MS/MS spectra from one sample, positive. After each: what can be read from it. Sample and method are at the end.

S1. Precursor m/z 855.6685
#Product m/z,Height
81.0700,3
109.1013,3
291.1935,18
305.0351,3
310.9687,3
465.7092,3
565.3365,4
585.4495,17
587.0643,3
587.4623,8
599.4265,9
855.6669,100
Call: Tentative composition C51H92NaO8+. RT = 625 s

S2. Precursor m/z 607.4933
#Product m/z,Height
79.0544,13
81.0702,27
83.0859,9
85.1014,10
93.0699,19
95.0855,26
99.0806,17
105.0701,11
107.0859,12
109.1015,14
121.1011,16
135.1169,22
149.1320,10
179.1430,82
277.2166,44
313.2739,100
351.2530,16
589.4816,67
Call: Losses from the precursor: H2O to 589.4816. Tentative composition C37H67O6+. RT = 644 s

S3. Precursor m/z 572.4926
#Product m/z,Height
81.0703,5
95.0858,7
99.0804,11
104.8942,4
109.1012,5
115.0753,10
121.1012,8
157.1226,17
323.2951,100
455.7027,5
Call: Fragments with one fitting formula: 157.1226 C9H17O2+, 115.0753 C6H11O2+, 99.0804 C6H11O+, 95.0858 C7H11+, 81.0703 C6H9+. RT = 645 s

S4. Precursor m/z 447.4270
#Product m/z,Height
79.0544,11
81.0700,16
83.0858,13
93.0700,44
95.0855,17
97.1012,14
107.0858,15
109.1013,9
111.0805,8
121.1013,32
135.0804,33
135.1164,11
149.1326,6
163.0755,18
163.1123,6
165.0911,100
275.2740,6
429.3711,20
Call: Fragments with one fitting formula: 135.0804 C9H11O+, 107.0858 C8H11+, 95.0855 C7H11+, 93.0700 C7H9+, 81.0700 C6H9+. RT = 650 s

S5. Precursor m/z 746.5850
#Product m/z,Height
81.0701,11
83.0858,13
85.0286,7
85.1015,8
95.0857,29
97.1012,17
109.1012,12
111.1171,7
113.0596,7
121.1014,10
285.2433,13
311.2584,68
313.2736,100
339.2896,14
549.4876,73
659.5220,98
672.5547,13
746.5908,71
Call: Fragments with one fitting formula: 109.1012 C8H13+, 97.1012 C7H13+, 95.0857 C7H11+, 83.0858 C6H11+, 81.0701 C6H9+. Candidate ion formulas, none certain: C45H81NO5P+ (score 0.24, explains 95%). RT = 665 s

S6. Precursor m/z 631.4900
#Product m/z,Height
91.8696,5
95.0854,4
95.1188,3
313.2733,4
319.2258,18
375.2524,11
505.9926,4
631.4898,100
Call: C37H68NaO6+; most likely C37H68O6 as [M+Na]+. No structure assigned. Likely class: Glycerolipids. RT = 668 s

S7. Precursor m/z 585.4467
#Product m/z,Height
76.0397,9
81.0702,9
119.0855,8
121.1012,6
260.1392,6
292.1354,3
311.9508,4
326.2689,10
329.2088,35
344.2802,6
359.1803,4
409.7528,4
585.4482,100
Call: Fragments with one fitting formula: 119.0855 C9H11+, 81.0702 C6H9+, 76.0397 C2H6NO2+. RT = 678 s

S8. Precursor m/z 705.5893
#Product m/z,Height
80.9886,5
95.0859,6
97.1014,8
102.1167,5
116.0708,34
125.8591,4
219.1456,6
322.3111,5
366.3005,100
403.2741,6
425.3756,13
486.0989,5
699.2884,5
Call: Fragments with one fitting formula: 116.0708 C5H10NO2+, 97.1014 C7H13+, 95.0859 C7H11+. Candidate ion formulas, none certain: C39H82N2O6P+ (score 0.27, explains 69%). RT = 730 s

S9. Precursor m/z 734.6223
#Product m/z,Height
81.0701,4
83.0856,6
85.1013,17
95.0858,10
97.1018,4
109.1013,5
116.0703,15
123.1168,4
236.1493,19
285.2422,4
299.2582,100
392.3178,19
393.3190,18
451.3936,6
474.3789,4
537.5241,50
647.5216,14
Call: Fragments with one fitting formula: 116.0703 C5H10NO2+, 95.0858 C7H11+, 85.1013 C6H13+, 83.0856 C6H11+. RT = 735 s

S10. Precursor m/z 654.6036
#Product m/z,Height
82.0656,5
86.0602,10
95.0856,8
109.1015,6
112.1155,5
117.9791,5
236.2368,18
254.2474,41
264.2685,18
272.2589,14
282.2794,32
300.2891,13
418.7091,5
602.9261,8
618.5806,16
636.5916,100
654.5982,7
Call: Losses from the precursor: H2O to 636.5916, 2 H2O to 618.5806. Tentatively the lipid Cer 40:1;O4 (C40H79NO5, [M+H]+). RT = 771 s

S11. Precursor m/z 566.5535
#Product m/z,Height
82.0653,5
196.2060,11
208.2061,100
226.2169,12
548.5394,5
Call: Tentatively the lipid Cer 36:1;O2 (C36H71NO3, [M+H]+). RT = 782 s

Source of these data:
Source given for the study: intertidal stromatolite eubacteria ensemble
Acquired on: Q Exactive
Preparation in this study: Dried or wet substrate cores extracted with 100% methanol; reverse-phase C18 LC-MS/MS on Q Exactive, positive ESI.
Material: stromatolite substrate core
Time: day 2
Method: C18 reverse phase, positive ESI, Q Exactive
Extract: methanol (100%)
Core depth: 0-1cm
Setting: Middle of pool
Dataset: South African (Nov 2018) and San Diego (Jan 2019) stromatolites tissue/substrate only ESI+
